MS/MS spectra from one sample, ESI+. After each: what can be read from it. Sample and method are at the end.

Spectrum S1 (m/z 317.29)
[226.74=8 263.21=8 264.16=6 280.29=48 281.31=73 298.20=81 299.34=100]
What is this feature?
Best ion formula, uncertain: C18H38NO3+. What was isolated is the M+1 isotope of that ion. The spectrum may be mixed. RT 34.0 min. Energy setting: 35.

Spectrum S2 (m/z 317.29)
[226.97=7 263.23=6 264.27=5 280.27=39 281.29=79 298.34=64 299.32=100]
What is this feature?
Best ion formula, uncertain: C18H38NO3+. What was isolated is the M+1 isotope of that ion. RT 34.0 min. Energy setting: 35.

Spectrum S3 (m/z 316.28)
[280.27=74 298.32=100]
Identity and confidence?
Ion formula C18H38NO3+; adduct and structure open. A better scan would help confirm this. RT 34.1 min. Energy setting: 35.

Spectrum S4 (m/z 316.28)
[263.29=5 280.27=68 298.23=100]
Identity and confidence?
Ion formula C18H38NO3+; adduct and structure open. A better scan would help confirm this. RT 34.1 min. Energy setting: 35.

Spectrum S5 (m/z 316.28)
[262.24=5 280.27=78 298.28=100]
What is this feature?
Ion formula C18H38NO3+; adduct and structure open. A better scan would help confirm this. The spectrum may be mixed. RT 34.1 min. Energy setting: 35.

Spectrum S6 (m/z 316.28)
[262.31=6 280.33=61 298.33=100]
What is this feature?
Best ion formula, uncertain: C18H38NO3+. A better scan would help confirm this. RT 34.4 min. Energy setting: 35.

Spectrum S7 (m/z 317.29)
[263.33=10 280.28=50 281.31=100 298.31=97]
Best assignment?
Best ion formula, uncertain: C18H38NO3+. What was isolated is the M+1 isotope of that ion. The spectrum may be mixed. RT 34.4 min. Energy setting: 35.

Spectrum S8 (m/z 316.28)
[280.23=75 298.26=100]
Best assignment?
Best ion formula, uncertain: C18H38NO3+. A better scan would help confirm this. RT 34.4 min. Energy setting: 35.

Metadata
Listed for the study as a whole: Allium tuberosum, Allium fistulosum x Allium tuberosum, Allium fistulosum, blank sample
MS platform: LTQ-FT (Thermo Fisher Scientific)
Sample: organism: Allium fistulosum; tissue: leaf; cultivar: Nissatonegi
Project: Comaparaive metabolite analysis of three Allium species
